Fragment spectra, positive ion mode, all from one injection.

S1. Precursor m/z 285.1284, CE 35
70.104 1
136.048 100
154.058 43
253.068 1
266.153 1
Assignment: [2M+Na]+ of C4H9N3O2; best candidate, uncertain: Creatine, CN(CC(=O)O)C(=N)N. This ion alone may not settle the call. Observed at 8.1 min.
Peaks:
- 136.048 C4H7N3NaO+ loss of C4H11N3O3
- 154.058 C4H9N3NaO2+ loss of C4H9N3O2

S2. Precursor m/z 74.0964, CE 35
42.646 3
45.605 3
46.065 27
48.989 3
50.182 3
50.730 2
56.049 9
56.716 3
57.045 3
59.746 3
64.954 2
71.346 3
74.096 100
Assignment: The ion is C4H12N+. Likely class: Organonitrogen compounds. Observed at 8.1 min.
Peaks:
- 46.065 C2H8N+ loss of C2H4
- 74.096 C4H12N+ (precursor)

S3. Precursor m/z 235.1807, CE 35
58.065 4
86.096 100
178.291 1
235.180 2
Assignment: Likely formula C14H22N2O ([M+H]+, ion C14H23N2O+). Observed at 8.1 min.
Peaks:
- 86.096 C5H12N+ loss of C9H11NO
- 235.180 C14H23N2O+ (precursor)

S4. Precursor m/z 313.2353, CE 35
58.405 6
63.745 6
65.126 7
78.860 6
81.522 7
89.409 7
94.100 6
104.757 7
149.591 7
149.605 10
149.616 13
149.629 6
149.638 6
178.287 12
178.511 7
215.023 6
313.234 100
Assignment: The ion is C16H34NaO4+. This ion alone may not settle the call. Observed at 8.1 min.

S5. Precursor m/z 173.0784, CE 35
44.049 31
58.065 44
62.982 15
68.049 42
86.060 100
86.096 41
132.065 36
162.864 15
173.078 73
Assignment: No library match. No formula scored well. Low-mass fragments fit 132.065 C5H10NO3+, 68.049 C4H6N+, 44.049 C2H6N+. Observed at 8.1 min.

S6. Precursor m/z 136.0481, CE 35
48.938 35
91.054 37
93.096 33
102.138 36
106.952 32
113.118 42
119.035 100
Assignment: Ion formula probably C4H7N3NaO+. This ion alone may not settle the call. Some main peaks are unassigned, so the spectrum may be mixed. Observed at 8.1 min.

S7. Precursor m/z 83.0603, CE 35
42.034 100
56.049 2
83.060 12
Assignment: The ion is C4H7N2+. Observed at 8.1 min.
Peaks:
- 42.034 C2H4N+ loss of C2H3N
- 83.060 C4H7N2+ (precursor)

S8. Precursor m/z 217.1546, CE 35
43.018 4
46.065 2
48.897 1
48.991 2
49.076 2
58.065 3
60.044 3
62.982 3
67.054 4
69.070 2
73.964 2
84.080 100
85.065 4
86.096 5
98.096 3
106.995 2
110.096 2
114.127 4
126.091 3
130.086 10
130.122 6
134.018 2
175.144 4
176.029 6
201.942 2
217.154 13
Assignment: [M+H]+ of C10H20N2O3; best candidate, uncertain: N2-acetyl,N6,N6-dimethyllysine, CC(=O)NC(CCCCN(C)C)C(=O)O. Likely class: Carboxylic acids and derivatives. The spectrum may be mixed. Observed at 8.1 min.
Candidates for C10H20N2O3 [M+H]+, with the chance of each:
- 0.68 N2-acetyl,N6,N6-dimethyllysine, CC(=O)NC(CCCCN(C)C)C(=O)O
- 0.32 none of these
Peaks:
- 43.018 C2H3O+ loss of C8H18N2O2
- 67.054 C5H7+ loss of C5H14N2O3
- 84.080 C5H10N+ loss of C5H11NO3
- 86.096 C5H12N+ loss of C5H9NO3
- 114.127 C7H16N+ loss of C3H5NO3
- 130.086 C6H12NO2+ loss of C4H9NO
- 130.122 C7H16NO+ loss of C3H5NO2
- 217.154 C10H21N2O3+ (precursor)

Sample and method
Organism or sample type: Homo sapiens
MS platform: Thermo Orbitrap Fusion Lumos Tribrid
Sample: time: day 28 after CAR T infusion; method: HILIC positive; material: bone marrow serum; treatment: CD19 CAR T cell therapy; clinical group: leukemia, short-term responder to CD19 CAR T therapy; outcome: Short term responders
Data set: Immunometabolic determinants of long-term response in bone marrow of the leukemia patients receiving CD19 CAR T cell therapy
